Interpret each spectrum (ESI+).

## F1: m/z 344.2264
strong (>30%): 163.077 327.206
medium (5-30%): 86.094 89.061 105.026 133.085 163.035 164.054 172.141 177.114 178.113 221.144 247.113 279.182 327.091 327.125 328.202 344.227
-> Ion formula probably C14H34NO8+. This scan alone may not settle the call. Observed at 137 s.

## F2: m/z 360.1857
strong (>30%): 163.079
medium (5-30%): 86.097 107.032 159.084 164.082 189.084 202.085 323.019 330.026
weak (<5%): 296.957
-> Small ions: 107.032 C3H7O4+, 86.097 C5H12N+. Formula: undetermined. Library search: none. Observed at 60 s.

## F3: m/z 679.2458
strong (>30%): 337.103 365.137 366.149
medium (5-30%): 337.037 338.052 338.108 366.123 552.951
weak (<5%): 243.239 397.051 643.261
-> Ion formula probably C35H35N8O5S+. (p = 0.58). Observed at 90 s.
Possible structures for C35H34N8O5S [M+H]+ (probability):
  [C-]#[N+]C(=Cc1cc2c(s1)-c1ccc(N(C)CCOC(=O)NCc3ccc(COc4nc(N)nc5nc[nH]c45)cc3)cc1C2(C)C)C(=O)OC 20%
  COC(=O)C(C#N)=Cc1cc2c(s1)-c1ccc(N(C)CCOC(=O)NCc3ccc(COc4nc(N)nc5nc[nH]c45)cc3)cc1C2(C)C 10%
  none of these 70%

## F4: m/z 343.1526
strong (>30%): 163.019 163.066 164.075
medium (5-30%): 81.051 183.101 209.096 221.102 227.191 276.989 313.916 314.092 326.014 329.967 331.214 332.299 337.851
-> Ion formula probably C20H23O5+. This scan alone may not settle the call. Some main peaks are unassigned, so the spectrum may be mixed. Observed at 92 s.

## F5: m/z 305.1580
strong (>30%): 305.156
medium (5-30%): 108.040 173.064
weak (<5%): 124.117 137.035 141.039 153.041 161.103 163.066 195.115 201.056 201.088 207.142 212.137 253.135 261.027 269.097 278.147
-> Ion formula probably C12H26NaO7+. This ion alone may not settle the call. Observed at 124 s.

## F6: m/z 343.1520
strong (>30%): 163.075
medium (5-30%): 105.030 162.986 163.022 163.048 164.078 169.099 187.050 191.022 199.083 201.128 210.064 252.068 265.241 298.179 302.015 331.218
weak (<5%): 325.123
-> Likely Di(propylene glycol) dibenzoate, CC(COCC(C)OC(=O)c1ccccc1)OC(=O)c1ccccc1 (C20H22O5, [M+H]+). This scan alone may not settle the call. (p = 0.76). Observed at 56 s.
Annotated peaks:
  m/z 163.075 C10H11O2+
  m/z 169.099 C13H13+
  m/z 201.128 C14H17O+
Possible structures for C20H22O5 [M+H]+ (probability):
  Di(propylene glycol) dibenzoate, CC(COCC(C)OC(=O)c1ccccc1)OC(=O)c1ccccc1 76%
  2-(2-benzoyloxypropoxy)propyl benzoate, CC(COC(=O)c1ccccc1)OCC(C)OC(=O)c1ccccc1 4%
  none of these 20%

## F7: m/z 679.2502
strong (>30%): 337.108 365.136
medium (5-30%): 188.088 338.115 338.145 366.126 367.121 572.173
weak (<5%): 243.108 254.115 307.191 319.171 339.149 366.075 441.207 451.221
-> Ion formula probably C35H35N8O5S+. This scan alone may not settle the call. (p = 0.61). Observed at 125 s.
Possible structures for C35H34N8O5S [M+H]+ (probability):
  [C-]#[N+]C(=Cc1cc2c(s1)-c1ccc(N(C)CCOC(=O)NCc3ccc(COc4nc(N)nc5nc[nH]c45)cc3)cc1C2(C)C)C(=O)OC 21%
  COC(=O)C(C#N)=Cc1cc2c(s1)-c1ccc(N(C)CCOC(=O)NCc3ccc(COc4nc(N)nc5nc[nH]c45)cc3)cc1C2(C)C 6%
  none of these 73%

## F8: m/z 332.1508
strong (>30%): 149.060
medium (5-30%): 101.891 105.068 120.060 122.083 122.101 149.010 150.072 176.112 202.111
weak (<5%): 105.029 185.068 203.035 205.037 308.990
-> The ion is C18H22NO5+. This scan alone may not settle the call. (p = 0.96). Observed at 53 s.
Annotated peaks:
  m/z 105.068 C8H9+
  m/z 122.083 C4H12NO3+
  m/z 149.060 C9H9O2+
  m/z 203.035 C11H7O4+
Possible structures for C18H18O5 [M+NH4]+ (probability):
  Diethylene glycol dibenzoate, O=C(OCCOCCOC(=O)c1ccccc1)c1ccccc1 30%
  none of these 70%

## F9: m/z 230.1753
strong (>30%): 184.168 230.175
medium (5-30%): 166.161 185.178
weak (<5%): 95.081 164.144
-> The ion is C12H24NO3+. This scan alone may not settle the call. Observed at 159 s.

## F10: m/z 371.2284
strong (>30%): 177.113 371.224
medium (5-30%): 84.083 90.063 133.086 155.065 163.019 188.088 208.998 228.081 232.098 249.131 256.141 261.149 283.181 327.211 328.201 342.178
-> The ion is C16H35O9+. This scan alone may not settle the call. Some main peaks are unassigned, so the spectrum may be mixed. Observed at 146 s.

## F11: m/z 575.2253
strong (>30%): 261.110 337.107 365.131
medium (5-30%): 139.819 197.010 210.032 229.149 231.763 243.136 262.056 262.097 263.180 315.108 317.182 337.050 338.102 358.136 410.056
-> Ion C31H36NaO9+, likely [M+Na]+ of C31H36O9; structure open. This scan alone may not settle the call. (p = 0.73). Observed at 65 s.
Annotated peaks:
  m/z 197.010 C8H5O6+
  m/z 337.050 C13H14NaO9+

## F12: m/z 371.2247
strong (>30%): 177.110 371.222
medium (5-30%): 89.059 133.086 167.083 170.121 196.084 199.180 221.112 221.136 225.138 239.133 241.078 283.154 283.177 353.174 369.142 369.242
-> Small ions: 89.059 C4H9O2+. Formula: undetermined. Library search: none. Observed at 145 s.

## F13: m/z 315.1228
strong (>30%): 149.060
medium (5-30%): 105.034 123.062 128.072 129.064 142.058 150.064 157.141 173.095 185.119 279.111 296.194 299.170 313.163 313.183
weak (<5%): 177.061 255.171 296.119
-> Tentatively Diethylene glycol dibenzoate, O=C(OCCOCCOC(=O)c1ccccc1)c1ccccc1 (C18H18O5, [M+H]+). This scan alone may not settle the call. (p = 0.62). Observed at 155 s.
Annotated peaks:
  m/z 105.034 C7H5O+
  m/z 149.060 C9H9O2+
  m/z 173.095 C12H13O+
Possible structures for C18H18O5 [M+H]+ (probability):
  Diethylene glycol dibenzoate, O=C(OCCOCCOC(=O)c1ccccc1)c1ccccc1 62%
  none of these 38%

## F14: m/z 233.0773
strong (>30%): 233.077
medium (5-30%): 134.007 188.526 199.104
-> Ion formula probably C11H14NaO4+. This ion alone may not settle the call. Observed at 88 s.

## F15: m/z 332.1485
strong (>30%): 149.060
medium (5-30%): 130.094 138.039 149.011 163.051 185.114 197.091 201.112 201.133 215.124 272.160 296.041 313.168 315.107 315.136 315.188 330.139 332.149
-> The ion is C18H22NO5+. This scan alone may not settle the call. (p = 0.96). Observed at 131 s.
Annotated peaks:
  m/z 138.039 C3H8NO5+
  m/z 149.060 C9H9O2+
  m/z 201.112 C10H17O4+
  m/z 332.149 C18H22NO5+ (precursor)
Possible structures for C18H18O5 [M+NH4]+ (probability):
  Diethylene glycol dibenzoate, O=C(OCCOCCOC(=O)c1ccccc1)c1ccccc1 30%
  none of these 70%

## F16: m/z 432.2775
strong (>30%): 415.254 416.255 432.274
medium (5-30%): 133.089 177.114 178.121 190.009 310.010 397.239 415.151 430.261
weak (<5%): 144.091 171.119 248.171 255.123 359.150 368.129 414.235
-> Ion formula probably C18H42NO10+. This ion alone may not settle the call. (p = 0.80). Observed at 153 s.
Annotated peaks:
  m/z 178.121 C11H16NO+
  m/z 415.254 C18H39O10+ loss of NH3

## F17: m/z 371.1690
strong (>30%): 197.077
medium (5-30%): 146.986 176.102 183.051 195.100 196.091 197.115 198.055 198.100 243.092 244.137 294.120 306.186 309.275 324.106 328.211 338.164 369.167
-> Ion formula probably C16H28NaO8+. This ion alone may not settle the call. (p = 0.82). Observed at 158 s.
Annotated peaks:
  m/z 183.051 C5H11O7+
  m/z 197.077 C8H14NaO4+

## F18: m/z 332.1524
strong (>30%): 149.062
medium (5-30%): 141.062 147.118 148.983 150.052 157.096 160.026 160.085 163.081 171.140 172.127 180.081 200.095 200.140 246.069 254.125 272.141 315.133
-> The ion is C18H22NO5+. This scan alone may not settle the call. Some main peaks are unassigned, so the spectrum may be mixed. Observed at 150 s.

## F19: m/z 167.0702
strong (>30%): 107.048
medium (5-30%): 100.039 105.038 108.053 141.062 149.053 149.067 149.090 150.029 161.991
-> Tentatively 3-(4-hydroxyphenyl)propionic acid, O=C(O)CCc1ccc(O)cc1 (C9H10O3, [M+H]+). (p = 0.61). Observed at 142 s.
Annotated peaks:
  m/z 107.048 C7H7O+ loss of C2H4O2
Possible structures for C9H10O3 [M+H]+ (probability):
  3-(4-hydroxyphenyl)propionic acid, O=C(O)CCc1ccc(O)cc1 61%
  (1-methyl-6-oxocyclohexa-2,4-dien-1-yl) acetate, CC(=O)OC1(C)C=CC=CC1=O 3%
  none of these 36%

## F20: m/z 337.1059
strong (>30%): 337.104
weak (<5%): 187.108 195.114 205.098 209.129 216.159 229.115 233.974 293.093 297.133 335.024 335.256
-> Ion formula probably C18H18NaO5+. This scan alone may not settle the call. Observed at 59 s.

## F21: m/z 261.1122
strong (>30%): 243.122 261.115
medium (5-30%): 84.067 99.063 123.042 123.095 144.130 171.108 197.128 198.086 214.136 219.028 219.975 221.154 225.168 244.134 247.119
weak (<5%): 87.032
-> Ion formula probably C15H17O4+. This scan alone may not settle the call. Some main peaks are unassigned, so the spectrum may be mixed. Observed at 55 s.

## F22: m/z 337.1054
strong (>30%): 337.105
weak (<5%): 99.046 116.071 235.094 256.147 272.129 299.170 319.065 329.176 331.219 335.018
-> Ion formula probably C20H17O5+. This scan alone may not settle the call. Observed at 104 s.

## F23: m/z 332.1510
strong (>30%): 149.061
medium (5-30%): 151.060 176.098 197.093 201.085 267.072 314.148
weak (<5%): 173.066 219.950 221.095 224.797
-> The ion is C18H22NO5+. This scan alone may not settle the call. (p = 0.94). Observed at 95 s.
Annotated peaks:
  m/z 149.061 C9H9O2+
  m/z 151.060 C5H11O5+
  m/z 221.095 C16H13O+

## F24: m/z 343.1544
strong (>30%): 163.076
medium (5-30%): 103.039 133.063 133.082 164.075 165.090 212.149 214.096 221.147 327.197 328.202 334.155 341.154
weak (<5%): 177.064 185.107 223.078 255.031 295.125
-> Likely Di(propylene glycol) dibenzoate, CC(COCC(C)OC(=O)c1ccccc1)OC(=O)c1ccccc1 (C20H22O5, [M+H]+). (p = 0.83). Observed at 134 s.
Annotated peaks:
  m/z 103.039 C4H7O3+
  m/z 163.076 C10H11O2+
  m/z 165.090 C10H13O2+
  m/z 223.078 C15H11O2+
Possible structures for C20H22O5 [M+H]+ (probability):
  Di(propylene glycol) dibenzoate, CC(COCC(C)OC(=O)c1ccccc1)OC(=O)c1ccccc1 83%
  none of these 17%

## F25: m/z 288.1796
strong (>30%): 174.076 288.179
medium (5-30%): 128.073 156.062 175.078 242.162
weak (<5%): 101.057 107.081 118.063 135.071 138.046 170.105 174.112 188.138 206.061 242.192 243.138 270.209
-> The ion is C14H26NO5+. This scan alone may not settle the call. Observed at 159 s.

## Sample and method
Organism or sample type: Homo sapiens
Acquired on: maXis
Clinical group: deceased
Material: skin swab
Method: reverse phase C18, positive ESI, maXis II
Extract: 80% methanol
Treatment: decomposition of donor body outdoors
Dataset: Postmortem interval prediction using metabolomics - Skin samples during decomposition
